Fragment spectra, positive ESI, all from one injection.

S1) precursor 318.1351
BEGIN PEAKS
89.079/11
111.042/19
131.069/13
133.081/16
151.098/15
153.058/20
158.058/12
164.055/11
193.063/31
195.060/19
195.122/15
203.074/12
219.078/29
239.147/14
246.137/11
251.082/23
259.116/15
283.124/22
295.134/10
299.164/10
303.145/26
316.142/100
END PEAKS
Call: No formula scored well. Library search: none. RT = 2.7 min

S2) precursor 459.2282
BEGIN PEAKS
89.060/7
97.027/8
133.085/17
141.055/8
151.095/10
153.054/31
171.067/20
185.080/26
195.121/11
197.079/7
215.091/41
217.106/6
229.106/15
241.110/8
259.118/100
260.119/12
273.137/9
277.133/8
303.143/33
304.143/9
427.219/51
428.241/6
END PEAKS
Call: Small ions: 89.060 C4H9O2+. No formula scored well. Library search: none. RT = 2.3 min

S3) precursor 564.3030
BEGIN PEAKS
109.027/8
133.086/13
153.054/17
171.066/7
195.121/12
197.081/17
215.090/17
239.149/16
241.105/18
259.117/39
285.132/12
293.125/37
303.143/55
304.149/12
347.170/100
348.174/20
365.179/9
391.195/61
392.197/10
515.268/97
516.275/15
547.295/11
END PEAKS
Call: Formula candidates: C26H46NO12+ (score 0.30, explains 92%). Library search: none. RT = 2.5 min

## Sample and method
Species: Homo sapiens
MS platform: maXis
Extract: ethanol-water 1:1
Material: facial skin swab
Clinical group: healthy
Method: C18 reverse phase, ESI positive, maXis
Data set: Shiseido skin samples
